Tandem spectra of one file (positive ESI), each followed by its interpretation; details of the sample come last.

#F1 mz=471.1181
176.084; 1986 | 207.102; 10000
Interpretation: Ranked ion formulas (unconfirmed): C18H23N4O9S+ (96% of fragment height). RT = 4.5 min

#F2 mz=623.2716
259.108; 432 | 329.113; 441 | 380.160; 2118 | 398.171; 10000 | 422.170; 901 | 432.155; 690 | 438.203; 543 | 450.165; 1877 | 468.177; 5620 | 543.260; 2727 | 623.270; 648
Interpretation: Ion C32H39N4O9+, likely [M+H]+ of C32H38N4O9; structure open. This scan alone may not settle the call. Confidence 0.87. RT = 5.3 min.
Annotated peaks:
m/z 623.270 C32H39N4O9+ (precursor)
m/z 468.177 C24H26N3O7+ loss of C8H13NO2
m/z 450.165 C24H24N3O6+ loss of C8H15NO3
m/z 438.203 C24H28N3O5+ loss of C8H11NO4
m/z 432.155 C24H22N3O5+ loss of C8H17NO4
m/z 422.170 C23H24N3O5+
m/z 398.171 C21H24N3O5+
m/z 380.160 C21H22N3O4+
m/z 329.113 C17H17N2O5+
m/z 259.108 C14H15N2O3+

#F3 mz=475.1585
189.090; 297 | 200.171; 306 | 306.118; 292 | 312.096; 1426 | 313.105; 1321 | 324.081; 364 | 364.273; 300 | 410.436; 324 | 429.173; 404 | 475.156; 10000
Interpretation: Tentative composition C22H28NaO10+. Confidence 0.74. RT = 4.3 min.
Annotated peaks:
m/z 475.156 C22H28NaO10+ (precursor)
m/z 324.081 C13H17NaO8+•
m/z 313.105 C16H18NaO5+ loss of C6H10O5
m/z 312.096 C16H17NaO5+•

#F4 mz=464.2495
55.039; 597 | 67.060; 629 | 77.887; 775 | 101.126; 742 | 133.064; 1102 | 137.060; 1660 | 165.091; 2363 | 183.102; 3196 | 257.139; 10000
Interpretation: Ion C21H38NO10+, likely [M+NH4]+ of C21H34O10; structure open. Confidence 0.79. RT = 2.1 min.
Annotated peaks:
m/z 257.139 C13H21O5+
m/z 183.102 C10H15O3+
m/z 165.091 C10H13O2+
m/z 137.060 C8H9O2+
m/z 133.064 C9H9O+

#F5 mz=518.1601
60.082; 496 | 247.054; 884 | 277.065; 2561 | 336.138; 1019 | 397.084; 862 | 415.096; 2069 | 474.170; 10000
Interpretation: Losses from the precursor: CO2 to 474.170. Ranked ion formulas (unconfirmed): C32H24NO6+ (83% of fragment height). Under C32H24NO6+: assigned ions: 474.170 C31H24NO4+, 415.096 C28H15O4+, 336.138 C24H18NO+. RT = 2.3 min

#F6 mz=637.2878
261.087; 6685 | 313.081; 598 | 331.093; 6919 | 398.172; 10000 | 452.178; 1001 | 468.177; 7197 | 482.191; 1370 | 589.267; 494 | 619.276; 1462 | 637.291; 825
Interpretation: Losses from the precursor: H2O to 619.276. Ranked ion formulas (unconfirmed): C33H41N4O9+ (93% of fragment height). RT = 4.3 min

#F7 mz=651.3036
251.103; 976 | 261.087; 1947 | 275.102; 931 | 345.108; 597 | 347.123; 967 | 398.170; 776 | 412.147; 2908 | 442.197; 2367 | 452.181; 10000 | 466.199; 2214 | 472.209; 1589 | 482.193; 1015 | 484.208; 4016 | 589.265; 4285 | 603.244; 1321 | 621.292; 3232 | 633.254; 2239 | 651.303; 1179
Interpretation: Tentative composition C33H47O13+. This scan alone may not settle the call. Some main peaks are unassigned, so the spectrum may be mixed. RT = 5.4 min

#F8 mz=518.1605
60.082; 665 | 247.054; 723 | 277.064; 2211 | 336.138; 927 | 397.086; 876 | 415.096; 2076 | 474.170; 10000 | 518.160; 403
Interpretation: Losses from the precursor: CO2 to 474.170. Fragments with one fitting formula: 60.082 C3H10N+. RT = 1.9 min

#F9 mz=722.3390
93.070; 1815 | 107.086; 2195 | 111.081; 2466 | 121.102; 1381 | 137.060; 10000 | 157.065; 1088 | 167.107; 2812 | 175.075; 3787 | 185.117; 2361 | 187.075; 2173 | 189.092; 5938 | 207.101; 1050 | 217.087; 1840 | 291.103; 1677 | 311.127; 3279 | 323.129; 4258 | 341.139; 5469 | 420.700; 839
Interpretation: Ranked ion formulas (unconfirmed): C36H52NO14+ (94% of fragment height). If right, neutral C36H48O14, [M+NH4]+. Under C36H52NO14+: fragments: 341.139 C20H21O5+, 323.129 C20H19O4+, 311.127 C19H19O4+, 291.103 C19H15O3+, 217.087 C13H13O3+, 189.092 C12H13O2+, 187.075 C12H11O2+, 185.117 C10H17O3+, 175.075 C11H11O2+, 167.107 C10H15O2+, 157.065 C11H9O+, 137.060 C8H9O2+, 121.102 C9H13+, 111.081 C7H11O+, 107.086 C8H11+, 93.070 C7H9+. RT = 5.5 min

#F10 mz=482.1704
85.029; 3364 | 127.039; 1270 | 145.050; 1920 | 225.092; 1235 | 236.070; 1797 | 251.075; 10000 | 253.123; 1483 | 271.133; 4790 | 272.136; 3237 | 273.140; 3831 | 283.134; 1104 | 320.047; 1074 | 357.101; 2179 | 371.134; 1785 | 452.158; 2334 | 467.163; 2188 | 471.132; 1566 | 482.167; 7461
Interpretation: Fragments with one fitting formula: 127.039 C6H7O3+, 85.029 C4H5O2+. RT = 4.5 min

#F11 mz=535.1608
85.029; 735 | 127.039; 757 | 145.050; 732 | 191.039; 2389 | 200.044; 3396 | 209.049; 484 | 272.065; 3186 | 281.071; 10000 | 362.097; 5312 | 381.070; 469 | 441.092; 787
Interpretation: Fragments with one fitting formula: 127.039 C6H7O3+, 85.029 C4H5O2+. RT = 1.9 min

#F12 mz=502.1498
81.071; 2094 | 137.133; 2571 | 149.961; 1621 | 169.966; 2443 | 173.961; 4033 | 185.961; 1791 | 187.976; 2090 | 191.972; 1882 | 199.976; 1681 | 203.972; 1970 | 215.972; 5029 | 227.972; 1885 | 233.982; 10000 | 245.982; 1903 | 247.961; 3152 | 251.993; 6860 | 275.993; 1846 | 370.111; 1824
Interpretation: Fragments with one fitting formula: 137.133 C10H17+, 81.071 C6H9+. Ranked ion formulas (unconfirmed): C20H28N3O10S+ (96% of fragment height). RT = 5.2 min

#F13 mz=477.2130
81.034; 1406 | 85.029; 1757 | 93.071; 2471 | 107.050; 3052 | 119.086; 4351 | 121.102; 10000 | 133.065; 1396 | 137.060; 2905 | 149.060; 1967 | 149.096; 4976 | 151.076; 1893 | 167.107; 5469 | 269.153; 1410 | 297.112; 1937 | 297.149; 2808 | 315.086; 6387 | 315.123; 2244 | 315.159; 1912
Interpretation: Tentative composition C25H33O9+. Confidence 0.75. RT = 4.4 min.
Annotated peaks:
m/z 315.159 C19H23O4+ loss of C6H10O5
m/z 315.123 C18H19O5+ loss of C7H14O4
m/z 315.086 C17H15O6+ loss of C8H18O3
m/z 297.149 C19H21O3+ loss of C6H12O6
m/z 297.112 C18H17O4+ loss of C7H16O5
m/z 269.153 C18H21O2+
m/z 167.107 C10H15O2+
m/z 151.076 C9H11O2+
m/z 149.096 C10H13O+
m/z 149.060 C9H9O2+
m/z 137.060 C8H9O2+
m/z 133.065 C9H9O+
m/z 121.102 C9H13+
m/z 119.086 C9H11+
m/z 107.050 C7H7O+
m/z 93.071 C7H9+
m/z 85.029 C4H5O2+
m/z 81.034 C5H5O+

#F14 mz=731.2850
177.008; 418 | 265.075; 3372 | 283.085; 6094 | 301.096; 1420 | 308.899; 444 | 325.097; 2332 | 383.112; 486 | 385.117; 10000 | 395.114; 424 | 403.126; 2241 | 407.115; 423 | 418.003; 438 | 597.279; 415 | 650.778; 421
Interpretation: No annotation. RT = 4.3 min

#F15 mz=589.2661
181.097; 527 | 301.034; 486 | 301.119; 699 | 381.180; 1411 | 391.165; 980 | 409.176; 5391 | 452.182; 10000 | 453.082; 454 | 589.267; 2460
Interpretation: Ion C32H37N4O7+, likely [M+H]+ of C32H36N4O7; structure open. Confidence 0.75. RT = 5.2 min.
Annotated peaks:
m/z 589.267 C32H37N4O7+ (precursor)
m/z 452.182 C24H26N3O6+ loss of C8H11NO
m/z 409.176 C23H25N2O5+ loss of C9H12N2O2
m/z 391.165 C23H23N2O4+ loss of C9H14N2O3
m/z 381.180 C22H25N2O4+
m/z 301.119 C16H17N2O4+
m/z 181.097 C9H13N2O2+

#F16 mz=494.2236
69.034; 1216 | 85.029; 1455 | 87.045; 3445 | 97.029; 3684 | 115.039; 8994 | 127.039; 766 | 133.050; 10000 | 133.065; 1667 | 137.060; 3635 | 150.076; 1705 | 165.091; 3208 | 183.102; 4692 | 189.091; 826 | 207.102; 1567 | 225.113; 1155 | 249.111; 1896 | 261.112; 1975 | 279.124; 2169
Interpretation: Tentative composition C21H36NO12+. Another ion of the same compound would help confirm this. Confidence 0.60. RT = 3.4 min.
Annotated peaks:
m/z 261.112 C15H17O4+
m/z 225.113 C12H17O4+
m/z 207.102 C12H15O3+
m/z 189.091 C12H13O2+
m/z 183.102 C10H15O3+
m/z 165.091 C10H13O2+
m/z 150.076 C5H12NO4+
m/z 137.060 C8H9O2+
m/z 133.065 C9H9O+
m/z 133.050 C5H9O4+
m/z 127.039 C6H7O3+
m/z 115.039 C5H7O3+
m/z 97.029 C5H5O2+
m/z 87.045 C4H7O2+
m/z 85.029 C4H5O2+
m/z 69.034 C4H5O+

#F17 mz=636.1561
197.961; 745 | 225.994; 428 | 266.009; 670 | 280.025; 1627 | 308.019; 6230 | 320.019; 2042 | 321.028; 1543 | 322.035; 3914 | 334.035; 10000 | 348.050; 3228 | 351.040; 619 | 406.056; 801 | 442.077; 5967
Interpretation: Tentative composition C28H30NO16+. Confidence 0.51. RT = 1.9 min.
Annotated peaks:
m/z 442.077 C21H16NO10+ loss of C7H14O6
m/z 351.040 C8H15O15+
m/z 348.050 C19H10NO6+

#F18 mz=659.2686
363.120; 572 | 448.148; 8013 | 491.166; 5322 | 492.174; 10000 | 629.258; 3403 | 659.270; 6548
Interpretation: Tentative composition C35H39N4O9+. This scan alone may not settle the call. RT = 5.1 min

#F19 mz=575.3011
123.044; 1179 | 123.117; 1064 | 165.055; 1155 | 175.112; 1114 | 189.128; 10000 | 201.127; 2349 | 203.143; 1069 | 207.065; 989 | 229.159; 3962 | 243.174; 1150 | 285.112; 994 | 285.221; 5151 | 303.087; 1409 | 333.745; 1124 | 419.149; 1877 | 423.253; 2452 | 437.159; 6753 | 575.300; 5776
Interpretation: Tentative composition C35H43O7+. Confidence 0.77. RT = 7.1 min.
Annotated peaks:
m/z 575.300 C35H43O7+ (precursor)
m/z 437.159 C25H25O7+ loss of C10H18
m/z 423.253 C27H35O4+ loss of C8H8O3
m/z 419.149 C25H23O6+ loss of C10H20O
m/z 303.087 C16H15O6+
m/z 285.221 C20H29O+
m/z 285.112 C17H17O4+
m/z 243.174 C17H23O+
m/z 229.159 C16H21O+
m/z 207.065 C11H11O4+
m/z 203.143 C14H19O+
m/z 201.127 C14H17O+
m/z 189.128 C13H17O+
m/z 175.112 C12H15O+
m/z 165.055 C9H9O3+
m/z 123.117 C9H15+
m/z 123.044 C7H7O2+

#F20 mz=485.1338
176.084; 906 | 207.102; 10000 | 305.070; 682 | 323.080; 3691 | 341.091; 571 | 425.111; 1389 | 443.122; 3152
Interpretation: Losses from the precursor: C2H2O to 443.122, C6H10O5 to 323.080. RT = 4.5 min

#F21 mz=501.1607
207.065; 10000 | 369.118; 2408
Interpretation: Tentative composition C22H29O13+. Confidence 0.87. RT = 4.1 min.
Annotated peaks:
m/z 369.118 C17H21O9+ loss of C5H8O4
m/z 207.065 C11H11O4+

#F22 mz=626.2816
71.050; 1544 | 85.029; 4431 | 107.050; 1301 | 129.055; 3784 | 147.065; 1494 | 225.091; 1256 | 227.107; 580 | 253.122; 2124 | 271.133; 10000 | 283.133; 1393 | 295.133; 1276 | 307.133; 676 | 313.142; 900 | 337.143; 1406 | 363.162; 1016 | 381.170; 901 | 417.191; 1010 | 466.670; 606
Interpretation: Tentative composition C30H44NO13+. Confidence 0.51. RT = 4.4 min.
Annotated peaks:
m/z 417.191 C23H29O7+
m/z 337.143 C21H21O4+
m/z 313.142 C19H21O4+
m/z 307.133 C20H19O3+
m/z 295.133 C19H19O3+
m/z 283.133 C18H19O3+
m/z 271.133 C17H19O3+
m/z 253.122 C17H17O2+
m/z 227.107 C15H15O2+
m/z 225.091 C15H13O2+
m/z 147.065 C6H11O4+
m/z 129.055 C6H9O3+
m/z 107.050 C7H7O+
m/z 85.029 C4H5O2+
m/z 71.050 C4H7O+

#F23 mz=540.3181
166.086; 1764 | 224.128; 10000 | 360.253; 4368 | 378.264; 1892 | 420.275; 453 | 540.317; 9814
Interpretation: Losses from the precursor: C6H10O5 to 378.264, C6H12O6 to 360.253. Ranked ion formulas (unconfirmed): C28H46NO9+ (97% of fragment height). RT = 1.9 min

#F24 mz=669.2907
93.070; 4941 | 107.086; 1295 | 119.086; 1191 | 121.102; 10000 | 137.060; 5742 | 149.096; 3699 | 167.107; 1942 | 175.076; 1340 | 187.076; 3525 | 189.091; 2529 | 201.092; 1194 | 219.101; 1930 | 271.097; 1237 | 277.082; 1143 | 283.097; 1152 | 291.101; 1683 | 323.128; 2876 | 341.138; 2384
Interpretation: Tentative composition C36H45O12+. Confidence 0.63. RT = 5.1 min.
Annotated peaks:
m/z 341.138 C20H21O5+
m/z 323.128 C20H19O4+
m/z 291.101 C19H15O3+
m/z 283.097 C17H15O4+
m/z 271.097 C16H15O4+
m/z 219.101 C13H15O3+
m/z 201.092 C13H13O2+
m/z 189.091 C12H13O2+
m/z 187.076 C12H11O2+
m/z 175.076 C11H11O2+
m/z 167.107 C10H15O2+
m/z 149.096 C10H13O+
m/z 137.060 C8H9O2+
m/z 121.102 C9H13+
m/z 119.086 C9H11+
m/z 107.086 C8H11+
m/z 93.070 C7H9+

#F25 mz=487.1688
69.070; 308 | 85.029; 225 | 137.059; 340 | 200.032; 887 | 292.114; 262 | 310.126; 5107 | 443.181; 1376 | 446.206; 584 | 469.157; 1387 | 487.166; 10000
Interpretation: Ion C22H28N2NaO9+, likely [M+Na]+ of C22H28N2O9; structure open. Confidence 0.87. RT = 5.1 min.
Annotated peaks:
m/z 487.166 C22H28N2NaO9+ (precursor)
m/z 469.157 C22H26N2NaO8+ loss of H2O
m/z 443.181 C21H28N2NaO7+ loss of CO2
m/z 310.126 C13H21NNaO6+ loss of C9H7NO3
m/z 292.114 C13H19NNaO5+ loss of C9H9NO4
m/z 200.032 C9H7NNaO3+
m/z 137.059 C8H9O2+
m/z 85.029 C4H5O2+
m/z 69.070 C5H9+

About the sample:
Species: Juniperus horizontalis
Mass spectrometer: Orbitrap Fusion
Sample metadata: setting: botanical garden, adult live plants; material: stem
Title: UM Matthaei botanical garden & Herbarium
Keywords: Plant peptides
